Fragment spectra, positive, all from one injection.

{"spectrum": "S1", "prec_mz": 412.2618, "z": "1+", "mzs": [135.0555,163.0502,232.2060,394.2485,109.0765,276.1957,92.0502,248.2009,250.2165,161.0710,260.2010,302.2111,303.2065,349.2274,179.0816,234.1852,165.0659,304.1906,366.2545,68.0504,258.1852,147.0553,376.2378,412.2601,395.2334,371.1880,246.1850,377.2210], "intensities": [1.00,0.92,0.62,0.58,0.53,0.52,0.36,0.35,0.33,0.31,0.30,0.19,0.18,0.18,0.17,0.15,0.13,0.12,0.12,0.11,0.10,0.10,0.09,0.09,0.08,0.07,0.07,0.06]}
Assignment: Fragments with one fitting formula: 109.0765 C6H9N2+, 92.0502 C6H6N+, 68.0504 C4H6N+. No confident formula. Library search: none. Observed at 73.2 min.

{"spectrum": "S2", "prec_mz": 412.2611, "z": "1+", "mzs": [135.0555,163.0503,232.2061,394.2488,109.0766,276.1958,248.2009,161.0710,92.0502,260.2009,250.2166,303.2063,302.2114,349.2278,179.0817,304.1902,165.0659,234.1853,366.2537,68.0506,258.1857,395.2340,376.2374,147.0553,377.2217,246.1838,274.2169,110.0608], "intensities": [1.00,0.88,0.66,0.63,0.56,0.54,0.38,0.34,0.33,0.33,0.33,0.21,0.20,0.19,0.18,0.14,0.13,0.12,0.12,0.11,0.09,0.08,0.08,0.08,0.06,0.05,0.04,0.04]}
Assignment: Fragments with one fitting formula: 109.0766 C6H9N2+, 92.0502 C6H6N+. No confident formula. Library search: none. Observed at 73.3 min.

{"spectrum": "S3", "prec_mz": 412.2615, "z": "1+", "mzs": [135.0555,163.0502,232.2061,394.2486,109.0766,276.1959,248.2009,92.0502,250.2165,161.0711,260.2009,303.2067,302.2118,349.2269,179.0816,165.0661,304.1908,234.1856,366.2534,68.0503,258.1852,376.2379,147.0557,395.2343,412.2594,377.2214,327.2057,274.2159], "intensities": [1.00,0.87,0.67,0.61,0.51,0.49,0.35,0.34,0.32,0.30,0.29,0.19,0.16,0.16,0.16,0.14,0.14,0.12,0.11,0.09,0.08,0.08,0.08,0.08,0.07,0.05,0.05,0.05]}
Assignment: Best ion formula, uncertain: C24H34N3O3+. Observed at 73.2 min.

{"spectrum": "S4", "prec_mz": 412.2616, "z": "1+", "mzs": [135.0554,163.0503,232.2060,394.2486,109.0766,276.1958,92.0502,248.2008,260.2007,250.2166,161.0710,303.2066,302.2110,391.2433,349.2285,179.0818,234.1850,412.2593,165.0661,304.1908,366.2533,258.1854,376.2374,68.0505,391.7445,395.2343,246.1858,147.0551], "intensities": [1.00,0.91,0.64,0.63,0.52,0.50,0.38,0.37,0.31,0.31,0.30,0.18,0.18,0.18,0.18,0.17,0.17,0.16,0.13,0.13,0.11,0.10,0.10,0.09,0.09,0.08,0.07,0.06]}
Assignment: Best ion formula, uncertain: C24H34N3O3+. Observed at 73.1 min.

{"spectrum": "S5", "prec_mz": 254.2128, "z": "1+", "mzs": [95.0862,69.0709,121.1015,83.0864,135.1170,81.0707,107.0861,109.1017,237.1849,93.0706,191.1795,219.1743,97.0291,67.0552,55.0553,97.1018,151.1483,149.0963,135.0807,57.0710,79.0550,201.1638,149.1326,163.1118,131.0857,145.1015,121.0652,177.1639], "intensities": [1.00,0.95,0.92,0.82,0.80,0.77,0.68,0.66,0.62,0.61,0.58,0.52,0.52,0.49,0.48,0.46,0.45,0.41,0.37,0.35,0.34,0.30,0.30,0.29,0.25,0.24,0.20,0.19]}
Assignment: Ion C15H28NO2+, likely [M+NH4]+ of C15H24O2; structure open. Observed at 73.3 min.
Fragment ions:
- 177.1639: C13H21+ loss of C2H7NO2
- 151.1483: C11H19+
- 149.1326: C11H17+
- 135.1170: C10H15+
- 135.0807: C9H11O+
- 131.0857: C10H11+
- 121.1015: C9H13+
- 121.0652: C8H9O+
- 109.1017: C8H13+
- 107.0861: C8H11+
- 97.1018: C7H13+
- 97.0291: C5H5O2+
- 95.0862: C7H11+
- 93.0706: C7H9+
- 83.0864: C6H11+
- 81.0707: C6H9+
- 79.0550: C6H7+
- 69.0709: C5H9+
- 67.0552: C5H7+
- 57.0710: C4H9+
- 55.0553: C4H7+
Possible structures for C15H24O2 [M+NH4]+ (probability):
- 2-[(E)-dec-3-enyl]-2,5-dihydropyran-6-one, CCCCCCC=CCCC1C=CCC(=O)O1, p=7%
- 5-undecylidenefuran-2-one, CCCCCCCCCCC=C1C=CC(=O)O1, p=7%
- not listed, p=86%

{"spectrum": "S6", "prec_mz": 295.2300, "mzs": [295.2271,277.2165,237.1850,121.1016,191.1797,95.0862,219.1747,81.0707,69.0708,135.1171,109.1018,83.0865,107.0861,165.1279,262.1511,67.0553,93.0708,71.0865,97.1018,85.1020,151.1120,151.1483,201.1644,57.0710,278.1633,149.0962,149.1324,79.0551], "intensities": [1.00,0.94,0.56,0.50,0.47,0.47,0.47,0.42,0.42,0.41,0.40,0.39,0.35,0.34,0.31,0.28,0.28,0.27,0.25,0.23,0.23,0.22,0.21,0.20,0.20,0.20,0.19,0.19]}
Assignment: Fragments with one fitting formula: 95.0862 C7H11+, 93.0708 C7H9+, 85.1020 C6H13+, 83.0865 C6H11+, 81.0707 C6H9+, 79.0551 C6H7+. No confident formula. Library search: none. Observed at 73.2 min.

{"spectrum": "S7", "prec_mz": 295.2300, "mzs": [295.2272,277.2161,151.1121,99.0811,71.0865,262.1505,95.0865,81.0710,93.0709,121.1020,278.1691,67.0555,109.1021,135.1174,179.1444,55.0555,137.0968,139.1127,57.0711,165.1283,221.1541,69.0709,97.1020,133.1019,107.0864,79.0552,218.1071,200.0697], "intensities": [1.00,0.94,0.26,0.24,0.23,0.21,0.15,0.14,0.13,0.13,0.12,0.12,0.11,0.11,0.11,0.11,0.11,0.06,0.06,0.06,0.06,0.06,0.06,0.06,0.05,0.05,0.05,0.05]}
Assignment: Fragments with one fitting formula: 95.0865 C7H11+, 93.0709 C7H9+, 79.0552 C6H7+. No confident formula. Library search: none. Observed at 73.1 min.

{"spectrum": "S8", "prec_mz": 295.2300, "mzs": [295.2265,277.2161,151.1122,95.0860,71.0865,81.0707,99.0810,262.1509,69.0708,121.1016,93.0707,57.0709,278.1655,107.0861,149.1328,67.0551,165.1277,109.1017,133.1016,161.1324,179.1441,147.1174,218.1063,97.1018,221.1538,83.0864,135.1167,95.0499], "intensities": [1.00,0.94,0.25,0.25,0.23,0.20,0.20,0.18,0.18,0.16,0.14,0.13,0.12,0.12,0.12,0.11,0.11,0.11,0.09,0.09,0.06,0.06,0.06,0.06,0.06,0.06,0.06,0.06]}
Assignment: Fragments with one fitting formula: 95.0860 C7H11+, 95.0499 C6H7O+, 93.0707 C7H9+, 83.0864 C6H11+, 81.0707 C6H9+, 69.0708 C5H9+, 67.0551 C5H7+. No confident formula. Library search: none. Observed at 73.1 min.

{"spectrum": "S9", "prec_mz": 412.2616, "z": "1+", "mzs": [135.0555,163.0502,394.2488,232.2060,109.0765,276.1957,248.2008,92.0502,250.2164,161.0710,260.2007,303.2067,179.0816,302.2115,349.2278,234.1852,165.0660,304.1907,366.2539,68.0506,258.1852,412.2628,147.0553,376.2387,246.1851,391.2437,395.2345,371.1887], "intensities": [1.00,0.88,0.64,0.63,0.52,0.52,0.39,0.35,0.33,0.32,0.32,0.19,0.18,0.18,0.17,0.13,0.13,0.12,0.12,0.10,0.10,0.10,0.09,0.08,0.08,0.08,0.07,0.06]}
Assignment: Fragments with one fitting formula: 109.0765 C6H9N2+, 92.0502 C6H6N+. No confident formula. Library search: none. Observed at 73.2 min.

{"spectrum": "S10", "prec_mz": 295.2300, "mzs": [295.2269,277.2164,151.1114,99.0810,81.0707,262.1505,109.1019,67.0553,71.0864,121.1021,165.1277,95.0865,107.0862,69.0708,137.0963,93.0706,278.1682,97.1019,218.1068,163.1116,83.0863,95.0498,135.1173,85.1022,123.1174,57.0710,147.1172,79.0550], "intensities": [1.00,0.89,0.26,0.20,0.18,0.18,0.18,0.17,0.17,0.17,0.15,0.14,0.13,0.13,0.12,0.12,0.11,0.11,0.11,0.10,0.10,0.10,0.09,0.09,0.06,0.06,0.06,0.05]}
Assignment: Fragments with one fitting formula: 95.0865 C7H11+, 95.0498 C6H7O+, 93.0706 C7H9+, 85.1022 C6H13+, 83.0863 C6H11+, 81.0707 C6H9+, 79.0550 C6H7+, 71.0864 C5H11+, 69.0708 C5H9+. No confident formula. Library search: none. Observed at 73.2 min.

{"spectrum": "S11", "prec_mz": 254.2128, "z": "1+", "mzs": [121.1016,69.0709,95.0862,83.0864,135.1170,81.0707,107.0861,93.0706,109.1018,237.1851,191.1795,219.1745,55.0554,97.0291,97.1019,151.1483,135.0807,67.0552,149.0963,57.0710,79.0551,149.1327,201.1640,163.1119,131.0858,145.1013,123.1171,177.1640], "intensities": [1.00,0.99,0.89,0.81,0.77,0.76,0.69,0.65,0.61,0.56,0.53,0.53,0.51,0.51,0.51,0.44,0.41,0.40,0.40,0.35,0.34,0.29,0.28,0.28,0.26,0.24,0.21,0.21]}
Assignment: Best ion formula, uncertain: C15H28NO2+. Observed at 73.3 min.
Fragment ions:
- 201.1640: C15H21+ loss of 2 H2O + NH3
- 177.1640: C13H21+ loss of C2H7NO2
- 151.1483: C11H19+
- 149.1327: C11H17+
- 135.1170: C10H15+
- 135.0807: C9H11O+
- 131.0858: C10H11+
- 123.1171: C9H15+
- 121.1016: C9H13+
- 109.1018: C8H13+
- 107.0861: C8H11+
- 97.1019: C7H13+
- 97.0291: C5H5O2+
- 95.0862: C7H11+
- 93.0706: C7H9+
- 83.0864: C6H11+
- 81.0707: C6H9+
- 79.0551: C6H7+
- 69.0709: C5H9+
- 67.0552: C5H7+
- 57.0710: C4H9+
- 55.0554: C4H7+

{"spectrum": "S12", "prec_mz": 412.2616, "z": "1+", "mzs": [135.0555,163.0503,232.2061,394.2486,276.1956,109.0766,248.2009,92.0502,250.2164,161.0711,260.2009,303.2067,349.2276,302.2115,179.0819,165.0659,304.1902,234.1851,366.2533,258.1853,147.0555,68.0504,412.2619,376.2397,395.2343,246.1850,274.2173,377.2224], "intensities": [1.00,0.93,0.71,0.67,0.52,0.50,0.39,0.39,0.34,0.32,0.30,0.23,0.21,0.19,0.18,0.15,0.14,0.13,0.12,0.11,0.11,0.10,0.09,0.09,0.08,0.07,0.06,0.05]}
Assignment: Fragments with one fitting formula: 109.0766 C6H9N2+, 92.0502 C6H6N+. No confident formula. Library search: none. Observed at 73.2 min.

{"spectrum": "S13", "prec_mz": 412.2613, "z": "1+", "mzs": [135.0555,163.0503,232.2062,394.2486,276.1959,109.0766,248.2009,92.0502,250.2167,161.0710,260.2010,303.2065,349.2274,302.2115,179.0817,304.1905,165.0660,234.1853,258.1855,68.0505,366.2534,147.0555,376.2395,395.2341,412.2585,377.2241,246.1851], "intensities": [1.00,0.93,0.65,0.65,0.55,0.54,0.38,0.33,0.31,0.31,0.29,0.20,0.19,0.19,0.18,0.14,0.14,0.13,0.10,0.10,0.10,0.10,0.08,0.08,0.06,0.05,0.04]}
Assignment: Best ion formula, uncertain: C24H34N3O3+. Observed at 73.3 min.

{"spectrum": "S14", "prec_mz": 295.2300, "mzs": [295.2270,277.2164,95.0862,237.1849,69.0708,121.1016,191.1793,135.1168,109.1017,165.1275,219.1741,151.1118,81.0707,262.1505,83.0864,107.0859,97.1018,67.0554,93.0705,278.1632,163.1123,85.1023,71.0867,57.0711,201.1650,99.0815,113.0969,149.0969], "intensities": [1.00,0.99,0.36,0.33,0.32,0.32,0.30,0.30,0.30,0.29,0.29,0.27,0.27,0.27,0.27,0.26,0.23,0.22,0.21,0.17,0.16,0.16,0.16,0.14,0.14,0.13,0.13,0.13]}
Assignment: Fragments with one fitting formula: 95.0862 C7H11+, 93.0705 C7H9+, 83.0864 C6H11+, 81.0707 C6H9+, 69.0708 C5H9+. No confident formula. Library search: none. Observed at 73.2 min.

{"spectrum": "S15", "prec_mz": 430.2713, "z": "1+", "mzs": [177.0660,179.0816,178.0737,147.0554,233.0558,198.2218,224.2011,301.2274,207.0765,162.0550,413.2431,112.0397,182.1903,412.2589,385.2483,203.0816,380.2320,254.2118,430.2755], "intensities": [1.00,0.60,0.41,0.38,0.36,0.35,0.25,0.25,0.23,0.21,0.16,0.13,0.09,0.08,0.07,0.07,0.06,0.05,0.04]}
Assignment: Neutral losses: C5H7NO3 to 301.2274. Fragments with one fitting formula: 112.0397 C5H6NO2+. No confident formula. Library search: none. Observed at 73.5 min.

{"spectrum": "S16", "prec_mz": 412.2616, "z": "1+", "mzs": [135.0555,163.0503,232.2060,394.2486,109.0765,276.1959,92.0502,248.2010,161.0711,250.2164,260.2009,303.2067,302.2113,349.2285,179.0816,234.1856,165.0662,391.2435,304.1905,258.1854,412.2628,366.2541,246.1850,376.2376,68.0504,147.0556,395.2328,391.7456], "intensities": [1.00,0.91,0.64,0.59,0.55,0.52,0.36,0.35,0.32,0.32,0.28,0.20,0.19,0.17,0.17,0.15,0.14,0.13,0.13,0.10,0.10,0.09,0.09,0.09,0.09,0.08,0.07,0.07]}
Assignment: Best ion formula, uncertain: C24H34N3O3+. Observed at 73.2 min.
Fragment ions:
- 412.2628: precursor
- 349.2285: C23H29N2O+ loss of CH5NO2
- 179.0816: C9H11N2O2+
- 165.0662: C8H9N2O2+
- 163.0503: C8H7N2O2+
- 161.0711: C9H9N2O+
- 147.0556: C8H7N2O+
- 135.0555: C7H7N2O+
- 109.0765: C6H9N2+
- 92.0502: C6H6N+
- 68.0504: C4H6N+

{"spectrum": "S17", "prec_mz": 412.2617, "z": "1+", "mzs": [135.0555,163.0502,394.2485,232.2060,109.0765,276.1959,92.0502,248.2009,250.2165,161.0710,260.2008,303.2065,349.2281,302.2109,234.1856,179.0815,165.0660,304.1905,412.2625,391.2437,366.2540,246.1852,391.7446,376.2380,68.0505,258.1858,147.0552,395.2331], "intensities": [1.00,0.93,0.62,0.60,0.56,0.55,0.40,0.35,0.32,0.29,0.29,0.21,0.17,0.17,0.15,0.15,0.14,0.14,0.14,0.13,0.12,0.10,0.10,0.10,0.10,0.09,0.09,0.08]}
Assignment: Fragments with one fitting formula: 109.0765 C6H9N2+, 92.0502 C6H6N+. No confident formula. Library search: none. Observed at 73.1 min.

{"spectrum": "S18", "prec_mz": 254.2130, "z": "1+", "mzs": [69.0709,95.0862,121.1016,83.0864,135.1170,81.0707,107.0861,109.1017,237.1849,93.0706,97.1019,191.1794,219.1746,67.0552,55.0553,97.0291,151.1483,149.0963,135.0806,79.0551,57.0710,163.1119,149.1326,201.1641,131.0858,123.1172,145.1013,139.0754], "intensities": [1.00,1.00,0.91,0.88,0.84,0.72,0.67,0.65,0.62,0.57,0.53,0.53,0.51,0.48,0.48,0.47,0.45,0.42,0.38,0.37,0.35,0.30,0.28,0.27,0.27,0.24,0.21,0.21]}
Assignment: Best ion formula, uncertain: C15H28NO2+. Observed at 73.3 min.
Fragment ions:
- 201.1641: C15H21+ loss of 2 H2O + NH3
- 151.1483: C11H19+
- 149.1326: C11H17+
- 139.0754: C8H11O2+
- 135.1170: C10H15+
- 135.0806: C9H11O+
- 131.0858: C10H11+
- 123.1172: C9H15+
- 121.1016: C9H13+
- 109.1017: C8H13+
- 107.0861: C8H11+
- 97.1019: C7H13+
- 97.0291: C5H5O2+
- 95.0862: C7H11+
- 93.0706: C7H9+
- 83.0864: C6H11+
- 81.0707: C6H9+
- 79.0551: C6H7+
- 69.0709: C5H9+
- 67.0552: C5H7+
- 57.0710: C4H9+
- 55.0553: C4H7+

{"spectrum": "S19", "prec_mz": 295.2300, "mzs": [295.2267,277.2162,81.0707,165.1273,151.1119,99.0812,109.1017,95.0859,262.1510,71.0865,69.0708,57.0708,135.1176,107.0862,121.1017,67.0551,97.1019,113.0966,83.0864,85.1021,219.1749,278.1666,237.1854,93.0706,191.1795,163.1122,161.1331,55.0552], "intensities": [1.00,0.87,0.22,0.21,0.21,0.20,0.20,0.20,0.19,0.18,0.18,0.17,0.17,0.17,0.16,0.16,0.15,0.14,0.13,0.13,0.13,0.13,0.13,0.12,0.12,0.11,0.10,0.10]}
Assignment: Fragments with one fitting formula: 95.0859 C7H11+, 93.0706 C7H9+, 85.1021 C6H13+, 83.0864 C6H11+, 81.0707 C6H9+, 71.0865 C5H11+, 69.0708 C5H9+, 67.0551 C5H7+. No confident formula. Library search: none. Observed at 73.2 min.

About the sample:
Organism or sample type: Streptomyces coelicolor
Instrument: Diones UltiMate 3000
Preparation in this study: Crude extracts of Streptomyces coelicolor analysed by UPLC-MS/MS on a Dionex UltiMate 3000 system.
Title: Streptomyces data August 2019
Accession: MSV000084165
